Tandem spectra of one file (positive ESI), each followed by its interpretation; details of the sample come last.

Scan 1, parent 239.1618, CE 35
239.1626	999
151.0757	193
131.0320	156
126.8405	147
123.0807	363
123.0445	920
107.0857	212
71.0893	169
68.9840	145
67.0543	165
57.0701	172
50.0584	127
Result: Low-mass fragments fit 57.0701 C4H9+. Candidate ion formulas, none certain: C12H24NaO3+, score 0.21. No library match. The spectrum may be mixed. Elutes at 8.8 min.

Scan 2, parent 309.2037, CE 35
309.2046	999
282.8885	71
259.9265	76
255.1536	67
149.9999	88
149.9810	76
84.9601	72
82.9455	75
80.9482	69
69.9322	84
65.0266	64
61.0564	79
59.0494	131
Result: The ion is C16H30NaO4+. This ion alone may not settle the call. Elutes at 8.8 min.

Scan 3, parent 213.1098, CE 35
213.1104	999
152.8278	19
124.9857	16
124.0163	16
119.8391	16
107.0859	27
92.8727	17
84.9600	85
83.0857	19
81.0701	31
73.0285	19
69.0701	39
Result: The ion is C9H18NaO4+. This ion alone may not settle the call. Elutes at 8.8 min.

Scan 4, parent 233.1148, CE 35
233.1157	557	precursor
175.0015	51
141.0664	84
81.0701	68	C6H9+
72.0444	52
59.0495	466	C3H7O+
57.0339	999	C3H5O+
Result: Likely formula C12H18O3 ([M+Na]+, ion C12H18NaO3+). This ion alone may not settle the call. The spectrum may be mixed. Elutes at 8.8 min.

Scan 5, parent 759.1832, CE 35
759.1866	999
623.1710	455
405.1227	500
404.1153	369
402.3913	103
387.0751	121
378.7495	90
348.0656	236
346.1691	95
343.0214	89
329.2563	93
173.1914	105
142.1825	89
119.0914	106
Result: No confident formula. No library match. Elutes at 8.8 min.

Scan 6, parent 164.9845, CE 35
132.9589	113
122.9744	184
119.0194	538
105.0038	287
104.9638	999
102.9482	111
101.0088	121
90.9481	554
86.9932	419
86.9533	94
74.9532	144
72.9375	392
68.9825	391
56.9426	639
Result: Reads as inorganic or metal-containing ion. Elutes at 8.8 min.

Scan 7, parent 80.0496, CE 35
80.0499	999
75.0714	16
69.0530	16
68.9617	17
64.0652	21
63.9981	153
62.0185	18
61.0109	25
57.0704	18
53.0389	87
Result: Ion formula probably C5H6N+. Elutes at 8.8 min.

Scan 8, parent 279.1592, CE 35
219.0577	48
149.0238	999	C8H5O3+
57.0702	114	C4H9+
Result: [M+H]+ of C16H22O4; probably Dibutyl phthalate, CCCCOC(=O)c1ccccc1C(=O)OCCCC or a near isomer. Likely class: Benzene and substituted derivatives. Elutes at 8.8 min.
Structure candidates for C16H22O4 [M+H]+, most likely first: Dibutyl phthalate, CCCCOC(=O)c1ccccc1C(=O)OCCCC 0.82; Diisobutyl phthalate, CC(C)COC(=O)c1ccccc1C(=O)OCC(C)C 0.06; not listed 0.12

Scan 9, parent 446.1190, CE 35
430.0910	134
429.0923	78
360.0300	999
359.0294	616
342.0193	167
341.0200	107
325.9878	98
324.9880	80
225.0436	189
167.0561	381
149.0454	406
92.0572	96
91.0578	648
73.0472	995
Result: Reads as siloxane background ion. Elutes at 8.8 min.

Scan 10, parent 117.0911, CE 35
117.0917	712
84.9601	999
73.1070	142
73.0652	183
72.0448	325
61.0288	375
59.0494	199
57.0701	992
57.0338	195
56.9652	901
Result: Likely formula C6H12O2 ([M+H]+, ion C6H13O2+). The spectrum may be mixed. Elutes at 8.8 min.

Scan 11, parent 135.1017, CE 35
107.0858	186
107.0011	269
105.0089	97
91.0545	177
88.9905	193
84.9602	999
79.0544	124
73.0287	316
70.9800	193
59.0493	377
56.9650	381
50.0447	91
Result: Ion formula probably C6H15O3+. Much of the strong signal is not assigned to this ion. The spectrum may be mixed. Elutes at 8.8 min.

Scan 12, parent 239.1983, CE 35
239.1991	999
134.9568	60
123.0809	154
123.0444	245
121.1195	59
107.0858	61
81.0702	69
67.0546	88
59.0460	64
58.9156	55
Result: Candidate ion formulas, none certain: C13H28NaO2+, score 0.16. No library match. Elutes at 8.9 min.

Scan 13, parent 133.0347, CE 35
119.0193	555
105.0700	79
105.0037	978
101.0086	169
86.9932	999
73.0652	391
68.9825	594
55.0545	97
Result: Likely magnesium adduct ion: MgC3H9O4+. The spectrum may be mixed. Elutes at 8.9 min.

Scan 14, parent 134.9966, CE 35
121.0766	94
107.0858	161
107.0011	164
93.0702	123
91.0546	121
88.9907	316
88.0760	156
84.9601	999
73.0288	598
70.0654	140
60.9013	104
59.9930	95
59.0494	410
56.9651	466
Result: Reads as metal adduct ion. A better scan would help confirm this. The spectrum may be mixed. Elutes at 8.9 min.

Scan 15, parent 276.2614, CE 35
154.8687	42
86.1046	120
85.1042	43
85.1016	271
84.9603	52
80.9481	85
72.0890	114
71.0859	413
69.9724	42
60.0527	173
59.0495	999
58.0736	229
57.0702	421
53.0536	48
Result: Likely formula C16H34O3 ([M+H]+, ion C16H35O3+). What was isolated is the M+1 isotope of that ion. Elutes at 8.9 min.

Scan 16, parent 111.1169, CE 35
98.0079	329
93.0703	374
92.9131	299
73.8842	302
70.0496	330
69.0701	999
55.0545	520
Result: The ion is C8H15+. A better scan would help confirm this. Elutes at 8.9 min.

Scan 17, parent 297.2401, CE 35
297.2411	999	precursor
128.0671	11
95.0857	11	C7H11+
82.0775	10
Result: Likely formula C16H34O3 ([M+Na]+, ion C16H34NaO3+). This ion alone may not settle the call. Elutes at 8.9 min.

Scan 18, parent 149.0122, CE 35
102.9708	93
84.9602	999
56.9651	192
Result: Likely calcium adduct ion: CaC3H9O4+. Elutes at 8.9 min.

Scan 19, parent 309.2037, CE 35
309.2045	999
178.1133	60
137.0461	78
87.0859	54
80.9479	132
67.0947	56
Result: Ion formula probably C16H30NaO4+. A better scan would help confirm this. Elutes at 8.9 min.

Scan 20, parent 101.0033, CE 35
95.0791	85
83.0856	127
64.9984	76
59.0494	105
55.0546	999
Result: Ion formula probably C2H6NaOS+. This ion alone may not settle the call. Much of the strong signal is not assigned to this ion. The spectrum may be mixed. Elutes at 8.9 min.

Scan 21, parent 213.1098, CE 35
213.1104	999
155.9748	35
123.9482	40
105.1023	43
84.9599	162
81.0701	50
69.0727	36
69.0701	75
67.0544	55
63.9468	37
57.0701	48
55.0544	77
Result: Ion formula probably C9H18NaO4+. Elutes at 8.9 min.

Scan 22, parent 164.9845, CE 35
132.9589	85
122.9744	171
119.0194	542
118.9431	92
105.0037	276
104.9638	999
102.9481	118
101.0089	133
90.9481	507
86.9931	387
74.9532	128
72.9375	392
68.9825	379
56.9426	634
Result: Reads as inorganic or metal-containing ion. Elutes at 8.9 min.

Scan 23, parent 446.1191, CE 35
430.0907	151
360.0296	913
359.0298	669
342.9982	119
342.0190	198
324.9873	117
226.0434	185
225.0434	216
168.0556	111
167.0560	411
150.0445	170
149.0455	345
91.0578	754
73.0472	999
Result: Reads as siloxane background ion. Elutes at 8.9 min.

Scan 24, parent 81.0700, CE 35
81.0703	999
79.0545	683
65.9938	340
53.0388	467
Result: Ion formula probably C6H9+. Elutes at 8.9 min.

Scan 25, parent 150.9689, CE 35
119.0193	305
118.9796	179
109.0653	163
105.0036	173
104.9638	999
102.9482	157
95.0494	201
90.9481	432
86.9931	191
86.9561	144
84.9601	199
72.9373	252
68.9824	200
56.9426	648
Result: Reads as inorganic or metal-containing ion. Elutes at 8.9 min.

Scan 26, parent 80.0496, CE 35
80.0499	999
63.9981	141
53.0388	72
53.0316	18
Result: Ion formula probably C5H6N+. Elutes at 8.9 min.

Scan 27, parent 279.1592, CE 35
219.0573	50
149.0238	999	C8H5O3+
121.0286	49	C7H5O2+
57.0702	121	C4H9+
Result: [M+H]+ of C16H22O4; probably Dibutyl phthalate, CCCCOC(=O)c1ccccc1C(=O)OCCCC or a near isomer. Likely class: Benzene and substituted derivatives. Elutes at 8.9 min.
Structure candidates for C16H22O4 [M+H]+, most likely first: Dibutyl phthalate, CCCCOC(=O)c1ccccc1C(=O)OCCCC 0.82; Diisobutyl phthalate, CC(C)COC(=O)c1ccccc1C(=O)OCC(C)C 0.06; not listed 0.12

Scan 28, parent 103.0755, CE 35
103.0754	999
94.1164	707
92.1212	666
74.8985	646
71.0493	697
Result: Likely formula C5H10O2 ([M+H]+, ion C5H11O2+). Much of the strong signal is not assigned to this ion. Elutes at 8.9 min.

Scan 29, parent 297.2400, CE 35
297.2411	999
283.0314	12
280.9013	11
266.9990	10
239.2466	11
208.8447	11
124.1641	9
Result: The ion is C16H34NaO3+. This ion alone may not settle the call. Elutes at 8.9 min.

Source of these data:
Species: Vibrio cholerae
MS platform: Thermo Fusion Orbitrap
Method: rp pos
Material: bacterial cells
Strain: N16961 background
Sample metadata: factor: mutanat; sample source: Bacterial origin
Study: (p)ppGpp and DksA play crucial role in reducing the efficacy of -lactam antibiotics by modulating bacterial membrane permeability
